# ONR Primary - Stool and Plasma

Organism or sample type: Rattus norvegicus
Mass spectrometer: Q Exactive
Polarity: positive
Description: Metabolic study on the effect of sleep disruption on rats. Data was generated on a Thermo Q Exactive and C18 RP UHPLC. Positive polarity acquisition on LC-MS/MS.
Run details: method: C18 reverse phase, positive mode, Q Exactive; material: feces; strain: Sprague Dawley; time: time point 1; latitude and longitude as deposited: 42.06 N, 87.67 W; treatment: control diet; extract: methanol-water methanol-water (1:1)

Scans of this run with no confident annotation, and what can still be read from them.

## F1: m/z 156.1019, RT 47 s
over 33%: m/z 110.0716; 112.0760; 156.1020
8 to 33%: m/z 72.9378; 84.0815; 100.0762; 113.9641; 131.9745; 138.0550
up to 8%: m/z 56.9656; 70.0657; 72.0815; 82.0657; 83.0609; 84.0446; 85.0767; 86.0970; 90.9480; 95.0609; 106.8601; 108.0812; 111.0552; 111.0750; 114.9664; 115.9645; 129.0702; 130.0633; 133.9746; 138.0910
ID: Ion formula probably C8H14NO2+.

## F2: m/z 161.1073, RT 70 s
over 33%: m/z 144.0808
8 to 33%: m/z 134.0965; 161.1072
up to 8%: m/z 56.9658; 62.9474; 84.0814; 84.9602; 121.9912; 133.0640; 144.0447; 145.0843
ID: [M+H]+ of C10H12N2; best candidate, uncertain: Tryptamine, NCCc1c[nH]c2ccccc12. Likely class: Indoles and derivatives. (p = 0.67).
Fragment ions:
84.0814: C5H10N+ loss of C5H3N
134.0965: C9H12N+ loss of HCN
144.0808: C10H10N+ loss of NH3
161.1072: precursor
Ranked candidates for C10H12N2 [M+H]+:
Tryptamine, NCCc1c[nH]c2ccccc12 (67%)
none of these (33%)

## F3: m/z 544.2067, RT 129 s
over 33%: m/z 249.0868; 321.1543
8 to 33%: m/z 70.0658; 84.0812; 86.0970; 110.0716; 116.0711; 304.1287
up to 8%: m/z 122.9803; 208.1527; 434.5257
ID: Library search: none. No confident formula. Low-mass fragments fit 116.0711 C5H10NO2+, 110.0716 C5H8N3+, 86.0970 C5H12N+, 84.0812 C5H10N+, 70.0658 C4H8N+.

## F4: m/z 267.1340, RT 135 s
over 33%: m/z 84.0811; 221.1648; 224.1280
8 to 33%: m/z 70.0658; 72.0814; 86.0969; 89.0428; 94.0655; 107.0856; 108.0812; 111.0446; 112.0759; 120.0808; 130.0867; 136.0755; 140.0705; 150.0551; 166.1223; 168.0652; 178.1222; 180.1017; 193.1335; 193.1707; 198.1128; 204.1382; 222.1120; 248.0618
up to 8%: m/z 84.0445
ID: Likely formula C13H18N2O4 ([M+H]+, ion C13H19N2O4+). Likely class: Carboxylic acids and derivatives. This scan alone may not settle the call. (p = 0.85).
Fragment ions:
70.0658: C4H8N+
72.0814: C4H10N+
84.0445: C4H6NO+
84.0811: C5H10N+
86.0969: C5H12N+
94.0655: C6H8N+
107.0856: C8H11+
108.0812: C7H10N+
111.0446: C6H7O2+
112.0759: C6H10NO+
120.0808: C8H10N+
130.0867: C6H12NO2+
136.0755: C8H10NO+
140.0705: C7H10NO2+
150.0551: C8H8NO2+
166.1223: C10H16NO+
168.0652: C8H10NO3+ loss of C5H9NO
178.1222: C11H16NO+ loss of C2H3NO3
180.1017: C10H14NO2+ loss of C3H5NO2
193.1335: C11H17N2O+ loss of C2H2O3
198.1128: C10H16NO3+ loss of C3H3NO
222.1120: C12H16NO3+ loss of CH3NO
224.1280: C12H18NO3+ loss of HNCO
Ranked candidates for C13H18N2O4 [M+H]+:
COC(=O)C(Cc1ccccc1)NC(=O)C(N)CO (in silico) (15%)
COC(=O)C(Cc1ccccc1)NC(=O)C(O)CN (3%)
none of these (82%)

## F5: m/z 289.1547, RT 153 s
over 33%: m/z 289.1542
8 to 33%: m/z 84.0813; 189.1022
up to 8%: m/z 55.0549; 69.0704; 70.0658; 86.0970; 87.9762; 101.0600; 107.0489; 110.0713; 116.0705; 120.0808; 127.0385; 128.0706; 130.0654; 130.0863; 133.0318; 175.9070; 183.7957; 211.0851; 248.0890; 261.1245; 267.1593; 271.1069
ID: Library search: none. Ranked ion formulas (unconfirmed): C16H21N2O3+ 0.59. Top candidate: [M+H]+ of C16H20N2O3. Under C16H21N2O3+: main product ions: 261.1245 C14H17N2O3+, 189.1022 C11H13N2O+, 130.0863 C6H12NO2+, 130.0654 C9H8N+, 128.0706 C6H10NO2+, 127.0385 C6H7O3+, 120.0808 C8H10N+, 116.0705 C5H10NO2+, 107.0489 C7H7O+, 101.0600 C5H9O2+, 86.0970 C5H12N+, 84.0813 C5H10N+, 70.0658 C4H8N+, 69.0704 C5H9+, 55.0549 C4H7+.

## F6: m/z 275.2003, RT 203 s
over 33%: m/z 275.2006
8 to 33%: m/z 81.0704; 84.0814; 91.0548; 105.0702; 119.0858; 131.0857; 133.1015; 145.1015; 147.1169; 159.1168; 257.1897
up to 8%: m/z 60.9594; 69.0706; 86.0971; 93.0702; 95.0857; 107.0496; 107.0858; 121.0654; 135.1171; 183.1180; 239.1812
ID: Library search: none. No confident formula. Precursor loses H2O to 257.1897. Low-mass fragments fit 159.1168 C12H15+, 147.1169 C11H15+, 145.1015 C11H13+, 135.1171 C10H15+, 133.1015 C10H13+, 131.0857 C10H11+, 121.0654 C8H9O+, 119.0858 C9H11+, 107.0858 C8H11+, 107.0496 C7H7O+, 105.0702 C8H9+, 95.0857 C7H11+, 93.0702 C7H9+, 91.0548 C7H7+, 86.0971 C5H12N+, 84.0814 C5H10N+, 81.0704 C6H9+, 69.0706 C5H9+.

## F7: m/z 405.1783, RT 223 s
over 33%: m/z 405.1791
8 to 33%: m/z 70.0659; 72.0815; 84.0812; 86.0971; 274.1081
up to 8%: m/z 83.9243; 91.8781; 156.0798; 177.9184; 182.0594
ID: Ion formula probably C22H26N2NaO4+. (p = 0.72).
Fragment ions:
70.0659: C4H8N+
72.0815: C4H10N+
84.0812: C5H10N+
86.0971: C5H12N+
182.0594: C12H8NO+
274.1081: C15H16NO4+
405.1791: precursor

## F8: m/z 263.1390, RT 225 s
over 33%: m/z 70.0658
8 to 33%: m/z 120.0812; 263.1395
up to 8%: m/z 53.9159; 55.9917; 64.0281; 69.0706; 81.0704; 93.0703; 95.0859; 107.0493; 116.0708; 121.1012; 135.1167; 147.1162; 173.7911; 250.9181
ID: Likely Prolylyphenylalanine, O=C(O)C(Cc1ccccc1)NC(=O)C1CCCN1 or a close isomer (C14H18N2O3, [M+H]+). Likely class: Carboxylic acids and derivatives. (p = 0.71).
Fragment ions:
69.0706: C5H9+
70.0658: C4H8N+
81.0704: C6H9+
93.0703: C7H9+
95.0859: C7H11+
107.0493: C7H7O+
116.0708: C5H10NO2+
120.0812: C8H10N+
121.1012: C9H13+
135.1167: C10H15+
147.1162: C11H15+
263.1395: precursor
Ranked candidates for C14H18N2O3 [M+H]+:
Prolylyphenylalanine, O=C(O)C(Cc1ccccc1)NC(=O)C1CCCN1 (71%)
none of these (29%)

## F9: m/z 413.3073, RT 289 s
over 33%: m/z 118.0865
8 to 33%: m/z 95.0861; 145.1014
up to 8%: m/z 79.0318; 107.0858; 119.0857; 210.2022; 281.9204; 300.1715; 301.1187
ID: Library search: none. No confident formula. Low-mass fragments fit 145.1014 C11H13+, 119.0857 C9H11+, 118.0865 C5H12NO2+, 107.0858 C8H11+, 95.0861 C7H11+.

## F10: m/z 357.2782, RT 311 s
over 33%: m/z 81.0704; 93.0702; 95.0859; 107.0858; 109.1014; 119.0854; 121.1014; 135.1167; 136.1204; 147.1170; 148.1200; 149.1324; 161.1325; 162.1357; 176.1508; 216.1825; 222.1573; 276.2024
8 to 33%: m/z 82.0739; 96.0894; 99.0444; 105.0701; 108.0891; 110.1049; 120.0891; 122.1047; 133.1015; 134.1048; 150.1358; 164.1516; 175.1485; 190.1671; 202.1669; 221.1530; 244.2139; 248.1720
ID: Ion formula probably C24H37O2+. May be an in-source fragment. Much of the strong signal is not assigned to this ion.

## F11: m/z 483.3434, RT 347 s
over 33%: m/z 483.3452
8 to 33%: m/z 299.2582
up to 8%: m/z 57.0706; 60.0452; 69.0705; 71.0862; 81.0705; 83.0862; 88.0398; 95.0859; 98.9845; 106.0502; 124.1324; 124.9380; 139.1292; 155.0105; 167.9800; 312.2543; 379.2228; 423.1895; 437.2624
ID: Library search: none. Ranked ion formulas (unconfirmed): C26H47N2O6+ 0.10. Low-mass fragments fit 106.0502 C3H8NO3+, 95.0859 C7H11+, 88.0398 C3H6NO2+, 83.0862 C6H11+, 81.0705 C6H9+, 71.0862 C5H11+, 60.0452 C2H6NO+, 57.0706 C4H9+.
